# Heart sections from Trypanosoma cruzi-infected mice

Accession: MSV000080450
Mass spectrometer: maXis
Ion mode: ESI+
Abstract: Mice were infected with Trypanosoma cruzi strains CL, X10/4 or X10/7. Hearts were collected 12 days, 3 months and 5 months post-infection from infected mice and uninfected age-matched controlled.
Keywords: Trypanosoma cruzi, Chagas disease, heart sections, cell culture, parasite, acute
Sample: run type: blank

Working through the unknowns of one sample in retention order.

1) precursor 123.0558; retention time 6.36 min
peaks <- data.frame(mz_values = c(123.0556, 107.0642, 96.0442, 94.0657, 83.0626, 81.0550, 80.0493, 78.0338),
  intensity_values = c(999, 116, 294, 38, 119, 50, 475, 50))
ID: Assigned ions: 96.0442 C5H6NO+, 80.0493 C5H6N+, 78.0338 C5H4N+. [M+H]+ of C6H6N2O, probably Nicotinamide, NC(=O)c1cccnc1.
Ranked candidates for C6H6N2O [M+H]+: Nicotinamide, NC(=O)c1cccnc1: 89%; other: 11%

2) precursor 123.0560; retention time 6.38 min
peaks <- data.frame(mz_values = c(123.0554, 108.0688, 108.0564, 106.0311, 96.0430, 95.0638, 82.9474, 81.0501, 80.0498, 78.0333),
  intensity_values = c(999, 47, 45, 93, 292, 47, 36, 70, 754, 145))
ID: Tentatively Nicotinamide, NC(=O)c1cccnc1 (C6H6N2O, [M+H]+). This scan alone may not settle the call.
Ranked candidates: Nicotinamide, NC(=O)c1cccnc1 as [M+H]+: 52%; Isonicotinamide, NC(=O)c1ccncc1 as [M+H]+: 10%; pyridin-1-ium-1-carboxamide, NC(=O)[n+]1ccccc1 as [M+H]+: 3%; other: 35%

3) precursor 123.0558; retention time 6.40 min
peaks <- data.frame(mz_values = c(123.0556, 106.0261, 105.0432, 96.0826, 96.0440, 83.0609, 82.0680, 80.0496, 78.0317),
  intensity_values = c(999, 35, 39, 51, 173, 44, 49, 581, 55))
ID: [M+H]+ of C6H6N2O, probably Nicotinamide, NC(=O)c1cccnc1. Likely class: Pyridines and derivatives.
Ranked candidates for C6H6N2O [M+H]+: Nicotinamide, NC(=O)c1cccnc1: 88%; other: 12%

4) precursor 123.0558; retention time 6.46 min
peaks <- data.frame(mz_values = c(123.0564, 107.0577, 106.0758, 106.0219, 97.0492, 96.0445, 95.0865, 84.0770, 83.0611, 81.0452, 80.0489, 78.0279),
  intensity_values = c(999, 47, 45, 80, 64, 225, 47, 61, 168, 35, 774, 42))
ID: [M+H]+ of C6H6N2O, probably Nicotinamide, NC(=O)c1cccnc1. This scan alone may not settle the call.
Ranked candidates for C6H6N2O [M+H]+: Nicotinamide, NC(=O)c1cccnc1: 81%; Isonicotinamide, NC(=O)c1ccncc1: 5%; other: 14%

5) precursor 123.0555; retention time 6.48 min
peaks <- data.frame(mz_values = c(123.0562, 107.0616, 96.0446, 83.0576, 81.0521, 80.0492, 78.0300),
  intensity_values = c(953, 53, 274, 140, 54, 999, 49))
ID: Main product ions: 96.0446 C5H6NO+, 80.0492 C5H6N+. [M+H]+ of C6H6N2O, probably Nicotinamide, NC(=O)c1cccnc1.
Ranked candidates for C6H6N2O [M+H]+: Nicotinamide, NC(=O)c1cccnc1: 86%; other: 14%

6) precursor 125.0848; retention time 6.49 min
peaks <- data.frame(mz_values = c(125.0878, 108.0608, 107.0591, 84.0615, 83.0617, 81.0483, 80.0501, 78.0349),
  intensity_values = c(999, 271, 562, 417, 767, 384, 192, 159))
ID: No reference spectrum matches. No formula scored well. Low-mass fragments fit 83.0617 C4H7N2+, 80.0501 C5H6N+, 78.0349 C5H4N+.

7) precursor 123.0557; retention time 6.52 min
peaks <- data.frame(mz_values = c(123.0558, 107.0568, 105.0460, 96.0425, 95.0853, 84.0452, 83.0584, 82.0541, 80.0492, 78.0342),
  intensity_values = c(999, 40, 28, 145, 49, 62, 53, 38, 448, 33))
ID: Main product ions: 105.0460 C6H5N2+, 84.0452 C4H6NO+, 80.0492 C5H6N+, 78.0342 C5H4N+. [M+H]+ of C6H6N2O, probably Nicotinamide, NC(=O)c1cccnc1.
Ranked candidates for C6H6N2O [M+H]+: Nicotinamide, NC(=O)c1cccnc1: 86%; other: 14%

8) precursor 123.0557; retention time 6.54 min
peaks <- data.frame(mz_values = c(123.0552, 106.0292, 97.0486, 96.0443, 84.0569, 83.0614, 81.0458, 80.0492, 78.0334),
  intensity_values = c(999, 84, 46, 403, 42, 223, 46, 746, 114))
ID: Assigned ions: 96.0443 C5H6NO+, 80.0492 C5H6N+, 78.0334 C5H4N+. [M+H]+ of C6H6N2O, probably Nicotinamide, NC(=O)c1cccnc1.
Ranked candidates for C6H6N2O [M+H]+: Nicotinamide, NC(=O)c1cccnc1: 88%; other: 12%

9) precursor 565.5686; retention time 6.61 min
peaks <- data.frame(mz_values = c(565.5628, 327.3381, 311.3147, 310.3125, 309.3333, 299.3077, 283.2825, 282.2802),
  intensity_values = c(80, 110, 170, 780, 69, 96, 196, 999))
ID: Peaks explained: 310.3125 C20H40NO+, 282.2802 C18H36NO+. Likely N-[2-(hexadecanoylamino)ethyl]octadecanamide, CCCCCCCCCCCCCCCCCC(=O)NCCNC(=O)CCCCCCCCCCCCCCC or a close isomer (C36H72N2O2, [M+H]+).
Ranked candidates for C36H72N2O2 [M+H]+: N-[2-(hexadecanoylamino)ethyl]octadecanamide, CCCCCCCCCCCCCCCCCC(=O)NCCNC(=O)CCCCCCCCCCCCCCC: 72%; other: 28%

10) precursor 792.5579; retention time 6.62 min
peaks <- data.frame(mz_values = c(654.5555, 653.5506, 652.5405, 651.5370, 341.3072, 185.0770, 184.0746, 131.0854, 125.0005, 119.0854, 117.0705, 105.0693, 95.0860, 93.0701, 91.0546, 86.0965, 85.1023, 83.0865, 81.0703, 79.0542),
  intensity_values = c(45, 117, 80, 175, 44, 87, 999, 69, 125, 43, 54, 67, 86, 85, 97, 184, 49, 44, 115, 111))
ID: Tentative composition C45H79NO8P+. This scan alone may not settle the call.

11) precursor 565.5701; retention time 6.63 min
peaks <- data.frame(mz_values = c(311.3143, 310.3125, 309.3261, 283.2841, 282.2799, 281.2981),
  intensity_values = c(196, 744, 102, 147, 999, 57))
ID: Fragment formulas: 310.3125 C20H40NO+, 309.3261 C20H41N2+, 282.2799 C18H36NO+. Likely N-[2-(hexadecanoylamino)ethyl]octadecanamide, CCCCCCCCCCCCCCCCCC(=O)NCCNC(=O)CCCCCCCCCCCCCCC or a close isomer (C36H72N2O2, [M+H]+).
Ranked candidates for C36H72N2O2 [M+H]+: N-[2-(hexadecanoylamino)ethyl]octadecanamide, CCCCCCCCCCCCCCCCCC(=O)NCCNC(=O)CCCCCCCCCCCCCCC: 73%; other: 27%

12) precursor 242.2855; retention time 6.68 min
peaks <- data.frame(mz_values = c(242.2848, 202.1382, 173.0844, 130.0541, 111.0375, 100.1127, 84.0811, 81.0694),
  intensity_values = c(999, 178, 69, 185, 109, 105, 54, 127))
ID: Tentative composition C16H36N+. This scan alone may not settle the call.

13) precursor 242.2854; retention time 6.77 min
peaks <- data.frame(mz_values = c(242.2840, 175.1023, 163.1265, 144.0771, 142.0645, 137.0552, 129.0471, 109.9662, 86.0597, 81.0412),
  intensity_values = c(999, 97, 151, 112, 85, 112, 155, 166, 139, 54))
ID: Tentative composition C16H36N+.

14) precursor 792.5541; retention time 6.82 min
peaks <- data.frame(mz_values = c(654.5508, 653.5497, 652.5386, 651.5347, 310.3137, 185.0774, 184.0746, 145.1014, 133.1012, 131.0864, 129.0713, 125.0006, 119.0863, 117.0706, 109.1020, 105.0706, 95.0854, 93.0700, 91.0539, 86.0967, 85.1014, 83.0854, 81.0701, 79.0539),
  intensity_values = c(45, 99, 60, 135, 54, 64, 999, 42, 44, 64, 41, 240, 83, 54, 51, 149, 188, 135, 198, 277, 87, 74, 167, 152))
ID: The ion is C45H79NO8P+. This scan alone may not settle the call.

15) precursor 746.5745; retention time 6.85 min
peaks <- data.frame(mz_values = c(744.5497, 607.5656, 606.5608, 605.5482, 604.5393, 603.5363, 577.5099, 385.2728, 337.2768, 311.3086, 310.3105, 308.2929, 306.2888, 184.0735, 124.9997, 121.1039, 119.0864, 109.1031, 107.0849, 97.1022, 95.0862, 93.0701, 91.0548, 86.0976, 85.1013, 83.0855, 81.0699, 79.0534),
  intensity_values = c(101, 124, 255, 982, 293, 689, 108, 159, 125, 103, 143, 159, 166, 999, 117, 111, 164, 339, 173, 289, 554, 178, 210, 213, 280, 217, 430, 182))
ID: Fragment formulas: 605.5482 C39H73O4+, 603.5363 C39H71O4+. Tentative composition C41H81NO8P+.
